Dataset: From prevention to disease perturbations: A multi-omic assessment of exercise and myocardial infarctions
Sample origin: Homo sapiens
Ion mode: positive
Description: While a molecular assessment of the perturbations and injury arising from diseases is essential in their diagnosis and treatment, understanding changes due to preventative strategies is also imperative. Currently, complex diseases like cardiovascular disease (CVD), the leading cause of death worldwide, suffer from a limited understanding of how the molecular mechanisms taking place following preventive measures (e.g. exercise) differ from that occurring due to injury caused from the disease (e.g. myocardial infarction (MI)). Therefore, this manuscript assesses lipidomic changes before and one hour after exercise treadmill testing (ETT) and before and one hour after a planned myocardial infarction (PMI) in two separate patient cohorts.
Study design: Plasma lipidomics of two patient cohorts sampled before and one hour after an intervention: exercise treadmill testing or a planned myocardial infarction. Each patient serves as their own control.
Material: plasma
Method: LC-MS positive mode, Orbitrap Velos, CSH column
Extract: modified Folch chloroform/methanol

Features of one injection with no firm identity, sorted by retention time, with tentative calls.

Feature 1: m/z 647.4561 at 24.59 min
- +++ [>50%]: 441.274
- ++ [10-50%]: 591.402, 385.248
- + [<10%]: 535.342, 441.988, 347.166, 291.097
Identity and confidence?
Composition C42H64O3P+; not identified further. This scan alone may not settle the call.

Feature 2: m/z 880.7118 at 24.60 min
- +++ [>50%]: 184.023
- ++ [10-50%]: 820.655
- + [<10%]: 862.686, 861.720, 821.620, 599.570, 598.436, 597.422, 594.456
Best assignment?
Ion formula probably C52H99NO7P+. This scan alone may not settle the call.

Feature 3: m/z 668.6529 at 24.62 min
- +++ [>50%]: 650.645 [C42H84NO3+ (loss of H2O)], 300.290 [C18H38NO2+], 282.279 [C18H36NO+]
- ++ [10-50%]: 651.648, 632.634 [C42H82NO2+ (loss of 2 H2O)], 368.389 [C24H50NO+], 318.300 [C18H40NO3+], 265.253 [C18H33O+], 264.269 [C18H34N+]
- + [<10%]: 633.637, 301.293, 283.282, 252.269 [C17H34N+], 95.085
Annotation?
Likely the lipid Cer 42:0;O3 (C42H85NO4, [M+H]+).

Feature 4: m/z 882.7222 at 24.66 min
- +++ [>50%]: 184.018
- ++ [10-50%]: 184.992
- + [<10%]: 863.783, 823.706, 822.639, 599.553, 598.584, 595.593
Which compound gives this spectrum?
Ion formula probably C52H99NO7P+. The selected precursor is its M+2 isotope peak.

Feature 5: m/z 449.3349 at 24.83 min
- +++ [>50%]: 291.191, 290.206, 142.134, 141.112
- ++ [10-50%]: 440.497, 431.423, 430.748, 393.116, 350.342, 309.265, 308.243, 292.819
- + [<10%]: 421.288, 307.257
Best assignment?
Ion formula probably C26H45N2O4+. This scan alone may not settle the call. Much of the strong signal is not assigned to this ion.

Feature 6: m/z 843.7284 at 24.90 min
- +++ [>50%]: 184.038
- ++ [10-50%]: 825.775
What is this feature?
Ion formula probably C49H100N2O6P+. This scan alone may not settle the call.

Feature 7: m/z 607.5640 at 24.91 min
- +++ [>50%]: 607.565 [C39H75O4+ precursor]
- ++ [10-50%]: 267.268 [C18H35O+], 137.133 [C10H17+], 123.117 [C9H15+], 111.117 [C8H15+], 109.101 [C8H13+], 97.101 [C7H13+], 95.085 [C7H11+]
- + [<10%]: 590.624, 495.266, 340.357, 268.300, 249.258 [C18H33+], 151.148 [C11H19+]
What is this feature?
Composition C39H75O4+; not identified further.

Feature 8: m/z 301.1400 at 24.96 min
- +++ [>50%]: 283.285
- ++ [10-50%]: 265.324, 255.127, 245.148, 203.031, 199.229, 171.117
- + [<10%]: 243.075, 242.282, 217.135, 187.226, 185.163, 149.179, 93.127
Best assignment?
Composition C16H22NaO4+; not identified further. Another ion of the same compound would help confirm this.

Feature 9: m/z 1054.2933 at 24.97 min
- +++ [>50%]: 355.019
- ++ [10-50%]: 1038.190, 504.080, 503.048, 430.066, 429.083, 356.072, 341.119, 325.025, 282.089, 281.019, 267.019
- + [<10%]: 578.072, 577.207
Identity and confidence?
Reads as siloxane background ion. This scan alone may not settle the call.

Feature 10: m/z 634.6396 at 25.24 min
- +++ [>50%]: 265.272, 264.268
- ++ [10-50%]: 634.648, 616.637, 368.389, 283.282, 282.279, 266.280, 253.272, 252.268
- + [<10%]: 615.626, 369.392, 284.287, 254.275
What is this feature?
Ion formula probably C42H82NO2+. The selected precursor is its M+2 isotope peak.

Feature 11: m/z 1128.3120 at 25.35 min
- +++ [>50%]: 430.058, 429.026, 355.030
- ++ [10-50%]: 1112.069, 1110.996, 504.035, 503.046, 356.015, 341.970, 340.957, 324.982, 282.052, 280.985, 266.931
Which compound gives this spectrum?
Reads as siloxane background ion. This scan alone may not settle the call.

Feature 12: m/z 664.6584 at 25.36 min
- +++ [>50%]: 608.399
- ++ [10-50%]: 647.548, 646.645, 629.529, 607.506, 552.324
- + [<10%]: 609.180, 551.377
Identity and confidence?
Ion formula probably C43H86NO3+. Much of the strong signal is not assigned to this ion.

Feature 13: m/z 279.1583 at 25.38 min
- +++ [>50%]: 149.023 [C8H5O3+ (loss of C8H18O)]
Annotation?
Likely formula C16H22O4 ([M+H]+, ion C16H23O4+). This scan alone may not settle the call.
Chance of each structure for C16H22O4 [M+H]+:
- Dibutyl phthalate, CCCCOC(=O)c1ccccc1C(=O)OCCCC (0.25)
- Diisobutyl phthalate, CC(C)COC(=O)c1ccccc1C(=O)OCC(C)C (0.07)
- Octyl hydrogen phthalate, CCCCCCCCOC(=O)c1ccccc1C(=O)O (0.05)
- other (0.63)

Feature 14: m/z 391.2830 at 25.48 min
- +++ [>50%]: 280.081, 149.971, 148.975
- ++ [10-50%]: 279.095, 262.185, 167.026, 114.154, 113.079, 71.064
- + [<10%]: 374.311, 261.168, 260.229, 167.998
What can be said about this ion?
Ion formula probably C24H39O4+. This scan alone may not settle the call. Much of the strong signal is not assigned to this ion.

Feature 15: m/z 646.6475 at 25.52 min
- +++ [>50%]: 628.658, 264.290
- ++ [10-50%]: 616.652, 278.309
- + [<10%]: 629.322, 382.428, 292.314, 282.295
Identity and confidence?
Composition C43H84NO2+; not identified further. This scan alone may not settle the call. Much of the strong signal is not assigned to this ion.

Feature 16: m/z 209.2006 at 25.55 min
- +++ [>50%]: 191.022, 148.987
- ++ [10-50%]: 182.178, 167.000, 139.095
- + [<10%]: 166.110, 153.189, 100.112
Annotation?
Composition C13H25N2+; not identified further. This scan alone may not settle the call. Much of the strong signal is not assigned to this ion.

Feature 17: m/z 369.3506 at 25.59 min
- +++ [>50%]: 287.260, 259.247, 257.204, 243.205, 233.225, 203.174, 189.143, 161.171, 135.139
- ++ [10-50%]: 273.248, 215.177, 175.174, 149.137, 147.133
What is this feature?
Ion formula probably C27H45+. This scan alone may not settle the call. Much of the strong signal is not assigned to this ion.

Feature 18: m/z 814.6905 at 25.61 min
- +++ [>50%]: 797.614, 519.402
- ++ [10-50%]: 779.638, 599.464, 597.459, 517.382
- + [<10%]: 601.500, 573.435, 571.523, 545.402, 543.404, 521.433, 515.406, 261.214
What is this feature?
Ion formula probably C51H92NO6+. This scan alone may not settle the call. Much of the strong signal is not assigned to this ion.

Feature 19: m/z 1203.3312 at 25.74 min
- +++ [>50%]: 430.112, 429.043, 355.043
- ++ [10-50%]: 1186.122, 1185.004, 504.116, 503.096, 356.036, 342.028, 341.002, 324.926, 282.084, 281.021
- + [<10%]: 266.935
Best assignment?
Reads as siloxane background ion. This scan alone may not settle the call.

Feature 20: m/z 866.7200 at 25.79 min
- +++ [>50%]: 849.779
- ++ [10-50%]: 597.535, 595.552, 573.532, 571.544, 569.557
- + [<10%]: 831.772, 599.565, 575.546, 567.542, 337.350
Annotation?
Ion formula probably C55H96NO6+.

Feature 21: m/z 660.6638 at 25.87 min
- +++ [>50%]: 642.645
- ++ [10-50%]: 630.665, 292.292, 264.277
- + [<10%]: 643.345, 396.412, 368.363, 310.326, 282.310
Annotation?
Ion formula probably C44H86NO2+.

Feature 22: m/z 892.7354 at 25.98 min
- +++ [>50%]: 875.713 [C57H95O6+ (loss of NH3)], 597.486 [C39H65O4+]
- ++ [10-50%]: 599.485, 595.488, 573.481, 571.456
- + [<10%]: 857.702 [C57H93O5+ (loss of H2O + NH3)], 623.492, 621.462, 619.543 [C43H71O2+], 601.509, 593.530 [C41H69O2+], 577.480, 337.262
What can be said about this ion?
Ion formula probably C57H98NO6+.

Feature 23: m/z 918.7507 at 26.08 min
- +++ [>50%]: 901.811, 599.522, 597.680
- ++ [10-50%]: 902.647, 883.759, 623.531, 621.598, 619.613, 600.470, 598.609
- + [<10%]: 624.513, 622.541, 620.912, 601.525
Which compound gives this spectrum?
Ion formula probably C59H100NO6+.

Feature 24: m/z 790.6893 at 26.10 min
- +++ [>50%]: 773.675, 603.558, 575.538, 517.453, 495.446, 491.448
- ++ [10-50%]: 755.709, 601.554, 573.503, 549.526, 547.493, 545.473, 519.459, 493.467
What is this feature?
Composition C49H92NO6+; not identified further. This scan alone may not settle the call.

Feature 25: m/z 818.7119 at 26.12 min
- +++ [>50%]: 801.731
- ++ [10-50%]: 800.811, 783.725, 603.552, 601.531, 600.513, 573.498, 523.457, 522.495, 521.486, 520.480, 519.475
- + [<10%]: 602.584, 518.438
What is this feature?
Ion formula probably C51H94NO6+. The selected precursor is its M+2 isotope peak.

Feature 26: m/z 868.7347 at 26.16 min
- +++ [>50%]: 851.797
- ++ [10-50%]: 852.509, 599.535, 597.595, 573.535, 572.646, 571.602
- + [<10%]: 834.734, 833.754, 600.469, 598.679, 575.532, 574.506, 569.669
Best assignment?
Ion formula probably C55H98NO6+. Much of the strong signal is not assigned to this ion.

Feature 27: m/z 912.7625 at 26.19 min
- +++ [>50%]: 895.737 [C57H99O7+ (loss of NH3)], 601.565
- + [<10%]: 877.760, 615.550, 613.500, 603.553, 599.590
Which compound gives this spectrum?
Ion formula probably C57H102NO7+. This scan alone may not settle the call.

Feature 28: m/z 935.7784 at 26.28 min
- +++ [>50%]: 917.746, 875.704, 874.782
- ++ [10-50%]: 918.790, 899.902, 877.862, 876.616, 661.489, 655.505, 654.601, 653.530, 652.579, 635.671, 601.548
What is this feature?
Ion formula probably C59H103N2O6+. Another ion of the same compound would help confirm this.

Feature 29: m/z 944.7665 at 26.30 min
- +++ [>50%]: 599.581
- ++ [10-50%]: 927.825, 647.578 [C45H75O2+], 623.562 [C39H75O5+], 600.432, 597.789
- + [<10%]: 928.750, 909.792, 649.546, 648.494, 625.561, 624.531, 601.470
What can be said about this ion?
Ion formula probably C61H102NO6+. This scan alone may not settle the call.
